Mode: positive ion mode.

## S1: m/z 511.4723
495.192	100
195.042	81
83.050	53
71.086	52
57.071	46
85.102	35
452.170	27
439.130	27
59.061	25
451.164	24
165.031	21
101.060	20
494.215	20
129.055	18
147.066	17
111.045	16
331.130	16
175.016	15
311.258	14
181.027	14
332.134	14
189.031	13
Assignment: Ion formula C32H63O4+; adduct and structure open. Some main peaks are unassigned, so the spectrum may be mixed. Elutes at 2.3 min.

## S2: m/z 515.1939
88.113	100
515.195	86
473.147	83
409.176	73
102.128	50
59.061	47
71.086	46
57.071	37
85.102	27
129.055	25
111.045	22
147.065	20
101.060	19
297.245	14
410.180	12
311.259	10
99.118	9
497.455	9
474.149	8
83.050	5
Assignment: C22H38NaO8P2+; most likely C22H38O8P2 as [M+Na]+. No structure assigned. Another ion of the same compound would help confirm this. Elutes at 2.4 min.
Annotated peaks: 57.071 C4H9+; 71.086 C5H11+; 83.050 C5H7O+; 85.102 C6H13+; 99.118 C7H15+; 101.060 C5H9O2+; 111.045 C6H7O2+; 129.055 C6H9O3+; 147.065 C6H11O4+; 297.245 C18H33O3+; 473.147 C19H32NaO8P2+; 515.195 C22H38NaO8P2+ precursor

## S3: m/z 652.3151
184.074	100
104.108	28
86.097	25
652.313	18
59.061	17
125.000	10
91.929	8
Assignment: By mass alone: 104.108 C5H14NO+, 86.097 C5H12N+, 59.061 C2H7N2+. Often a marker: 104.108 (choline); isomers are possible. Formula: undetermined. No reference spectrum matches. Elutes at 2.4 min.

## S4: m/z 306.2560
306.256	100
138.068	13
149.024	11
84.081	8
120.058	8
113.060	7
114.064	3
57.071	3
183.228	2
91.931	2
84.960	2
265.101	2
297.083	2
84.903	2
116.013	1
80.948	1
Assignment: [M]+ of C17H37ClNO; probably (3-chloro-2-hydroxypropyl)-dodecyl-dimethylazanium, CCCCCCCCCCCC[N+](C)(C)CC(O)CCl or a near isomer. Elutes at 2.3 min.

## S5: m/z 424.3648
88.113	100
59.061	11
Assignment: Tentative composition C22H50NO6+. Likely class: Organooxygen compounds. This scan alone may not settle the call. Elutes at 2.4 min.

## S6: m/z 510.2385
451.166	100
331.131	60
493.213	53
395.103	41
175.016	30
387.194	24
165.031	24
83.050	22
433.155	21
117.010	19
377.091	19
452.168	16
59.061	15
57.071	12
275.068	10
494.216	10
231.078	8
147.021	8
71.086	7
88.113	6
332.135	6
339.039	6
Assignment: C22H42NO8P2+; most likely C22H38O8P2 as [M+NH4]+. No structure assigned. Elutes at 2.3 min.
Annotated peaks: 57.071 C4H9+; 71.086 C5H11+; 83.050 C5H7O+; 147.021 C5H8O3P+; 165.031 C5H10O4P+; 175.016 C6H8O4P+; 231.078 C10H16O4P+; 339.039 C11H17O8P2+; 395.103 C15H25O8P2+; 433.155 C19H31O7P2+; 451.166 C19H33O8P2+; 493.213 C22H39O8P2+

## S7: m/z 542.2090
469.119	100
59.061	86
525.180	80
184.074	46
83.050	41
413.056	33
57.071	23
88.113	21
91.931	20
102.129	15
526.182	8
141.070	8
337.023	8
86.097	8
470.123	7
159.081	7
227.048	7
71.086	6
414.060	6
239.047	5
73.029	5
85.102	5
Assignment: Tentative composition C25H38NO8P2+. Elutes at 2.4 min.
Annotated peaks: 57.071 C4H9+; 71.086 C5H11+; 73.029 C3H5O2+; 83.050 C5H7O+; 85.102 C6H13+; 141.070 C11H9+; 159.081 C11H11O+; 184.074 C5H15NO4P+; 227.048 C10H12O4P+; 337.023 C11H15O8P2+; 413.056 C17H19O8P2+; 469.119 C21H27O8P2+; 525.180 C25H35O8P2+

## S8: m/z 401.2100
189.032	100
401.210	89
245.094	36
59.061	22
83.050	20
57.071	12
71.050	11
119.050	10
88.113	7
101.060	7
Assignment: Tentative composition C20H34O6P+. Elutes at 2.4 min.
Annotated peaks: 57.071 C4H9+; 71.050 C4H7O+; 83.050 C5H7O+; 101.060 C5H9O2+; 119.050 C8H7O+; 189.032 C7H10O4P+; 245.094 C11H18O4P+; 401.210 C20H34O6P+ precursor

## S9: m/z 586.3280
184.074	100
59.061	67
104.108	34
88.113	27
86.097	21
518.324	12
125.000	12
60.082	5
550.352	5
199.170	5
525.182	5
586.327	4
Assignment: By mass alone: 104.108 C5H14NO+, 88.113 C5H14N+, 86.097 C5H12N+, 60.082 C3H10N+, 59.061 C2H7N2+. Often a marker: 104.108 (choline); isomers are possible. Formula: undetermined. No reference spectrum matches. Elutes at 2.4 min.

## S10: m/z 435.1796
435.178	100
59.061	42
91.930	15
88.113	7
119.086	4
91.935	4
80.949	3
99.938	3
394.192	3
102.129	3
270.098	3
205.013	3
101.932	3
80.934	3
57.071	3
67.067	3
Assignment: Tentative composition C24H28NaO6+. Another ion of the same compound would help confirm this. Elutes at 2.5 min.

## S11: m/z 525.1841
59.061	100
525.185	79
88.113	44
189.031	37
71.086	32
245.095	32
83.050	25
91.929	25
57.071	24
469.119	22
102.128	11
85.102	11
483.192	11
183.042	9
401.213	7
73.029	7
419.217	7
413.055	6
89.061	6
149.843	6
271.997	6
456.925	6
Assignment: By mass alone: 102.128 C6H16N+, 89.061 C4H9O2+, 88.113 C5H14N+, 85.102 C6H13+, 73.029 C3H5O2+, 71.086 C5H11+, 59.061 C2H7N2+, 57.071 C4H9+. Formula: undetermined. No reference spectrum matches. Elutes at 2.5 min.

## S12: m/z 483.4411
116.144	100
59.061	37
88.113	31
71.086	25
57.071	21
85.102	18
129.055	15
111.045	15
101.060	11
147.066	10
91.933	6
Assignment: Tentative composition C30H59O4+. This scan alone may not settle the call. Some main peaks are unassigned, so the spectrum may be mixed. Elutes at 2.4 min.

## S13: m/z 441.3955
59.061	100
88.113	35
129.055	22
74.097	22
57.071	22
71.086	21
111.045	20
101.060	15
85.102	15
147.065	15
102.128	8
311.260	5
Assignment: C27H53O4+; most likely C27H52O4 as [M+H]+. No structure assigned. Some main peaks are unassigned, so the spectrum may be mixed. Elutes at 2.4 min.

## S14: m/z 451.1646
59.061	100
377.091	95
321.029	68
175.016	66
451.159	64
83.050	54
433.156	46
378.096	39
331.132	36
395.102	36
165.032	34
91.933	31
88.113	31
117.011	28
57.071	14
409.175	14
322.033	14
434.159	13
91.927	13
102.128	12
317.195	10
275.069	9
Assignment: Mass differences fit H2O to 433.156, C4H8 to 395.102. By mass alone: 102.128 C6H16N+, 88.113 C5H14N+, 59.061 C2H7N2+, 57.071 C4H9+. Tentative formulas, best first: C23H23N4O6+, score 0.10. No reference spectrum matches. Elutes at 2.4 min.

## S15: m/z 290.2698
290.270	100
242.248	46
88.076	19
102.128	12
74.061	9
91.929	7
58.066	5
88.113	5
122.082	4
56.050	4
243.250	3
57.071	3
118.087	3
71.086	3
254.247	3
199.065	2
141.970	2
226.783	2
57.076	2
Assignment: Tentatively N,N-bis(2-hydroxyethyl)dodecan-1-amine oxide, CCCCCCCCCCCC[N+]([O-])(CCO)CCO or a related isomer (C16H35NO3, [M+H]+). Likely class: Organonitrogen compounds. Elutes at 2.4 min.
Annotated peaks: 56.050 C3H6N+; 57.071 C4H9+; 58.066 C3H8N+; 71.086 C5H11+; 74.061 C3H8NO+; 88.076 C4H10NO+; 88.113 C5H14N+; 102.128 C6H16N+; 118.087 C5H12NO2+; 122.082 C4H12NO3+; 242.248 C15H32NO+; 254.247 C16H32NO+; 290.270 C16H36NO3+ precursor
Ranked candidates for C16H35NO3 [M+H]+: 0.59 N,N-bis(2-hydroxyethyl)dodecan-1-amine oxide, CCCCCCCCCCCC[N+]([O-])(CCO)CCO; 0.41 other

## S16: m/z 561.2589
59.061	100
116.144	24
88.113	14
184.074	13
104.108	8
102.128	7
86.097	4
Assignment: By mass alone: 116.144 C7H18N+, 104.108 C5H14NO+, 102.128 C6H16N+, 88.113 C5H14N+, 59.061 C2H7N2+. Formula: undetermined. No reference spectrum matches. Elutes at 2.4 min.

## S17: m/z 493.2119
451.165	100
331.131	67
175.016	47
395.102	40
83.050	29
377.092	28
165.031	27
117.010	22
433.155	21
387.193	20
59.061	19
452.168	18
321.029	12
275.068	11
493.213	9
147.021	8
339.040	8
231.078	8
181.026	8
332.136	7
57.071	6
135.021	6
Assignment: Tentative composition C22H39O8P2+. Another ion of the same compound would help confirm this. Elutes at 2.4 min.
Annotated peaks: 57.071 C4H9+; 83.050 C5H7O+; 135.021 C4H8O3P+; 147.021 C5H8O3P+; 165.031 C5H10O4P+; 175.016 C6H8O4P+; 181.026 C5H10O5P+; 231.078 C10H16O4P+; 321.029 C11H15O7P2+; 339.040 C11H17O8P2+; 377.092 C15H23O7P2+; 395.102 C15H25O8P2+; 433.155 C19H31O7P2+; 451.165 C19H33O8P2+; 493.213 C22H39O8P2+ precursor

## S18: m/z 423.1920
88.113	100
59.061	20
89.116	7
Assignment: By mass alone: 88.113 C5H14N+, 59.061 C2H7N2+. Tentative formulas, best first: C24H27N2O5+, score 0.12. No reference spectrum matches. Elutes at 2.4 min.

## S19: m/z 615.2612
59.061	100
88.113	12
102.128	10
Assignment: By mass alone: 102.128 C6H16N+, 88.113 C5H14N+, 59.061 C2H7N2+. Tentative formulas, best first: C24H43N2O16+, score 0.17. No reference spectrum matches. Elutes at 2.5 min.

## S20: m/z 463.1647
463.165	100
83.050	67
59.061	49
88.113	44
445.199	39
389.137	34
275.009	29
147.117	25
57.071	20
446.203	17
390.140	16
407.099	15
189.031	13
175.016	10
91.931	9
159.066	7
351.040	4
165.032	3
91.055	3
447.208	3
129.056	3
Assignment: Tentative composition C20H33O8P2+. This scan alone may not settle the call. Elutes at 2.3 min.

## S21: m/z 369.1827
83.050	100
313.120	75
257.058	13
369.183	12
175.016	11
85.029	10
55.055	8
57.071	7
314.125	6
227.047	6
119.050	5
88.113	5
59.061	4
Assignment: Tentative composition C21H25N2O4+. This scan alone may not settle the call. Elutes at 2.4 min.
Annotated peaks: 55.055 C4H7+; 57.071 C4H9+; 59.061 C2H7N2+; 83.050 C5H7O+; 85.029 C4H5O2+; 88.113 C5H14N+; 119.050 C8H7O+; 227.047 C12H7N2O3+; 257.058 C13H9N2O4+; 313.120 C17H17N2O4+; 369.183 C21H25N2O4+ precursor

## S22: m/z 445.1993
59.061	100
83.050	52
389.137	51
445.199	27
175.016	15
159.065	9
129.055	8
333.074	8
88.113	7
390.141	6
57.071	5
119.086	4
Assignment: Mass differences fit C4H8 to 389.137. By mass alone: 88.113 C5H14N+, 59.061 C2H7N2+. Formula: undetermined. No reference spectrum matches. Elutes at 2.4 min.

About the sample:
Organism or sample type: Homo sapiens
Mass spectrometer: Q-Exactive
Preparation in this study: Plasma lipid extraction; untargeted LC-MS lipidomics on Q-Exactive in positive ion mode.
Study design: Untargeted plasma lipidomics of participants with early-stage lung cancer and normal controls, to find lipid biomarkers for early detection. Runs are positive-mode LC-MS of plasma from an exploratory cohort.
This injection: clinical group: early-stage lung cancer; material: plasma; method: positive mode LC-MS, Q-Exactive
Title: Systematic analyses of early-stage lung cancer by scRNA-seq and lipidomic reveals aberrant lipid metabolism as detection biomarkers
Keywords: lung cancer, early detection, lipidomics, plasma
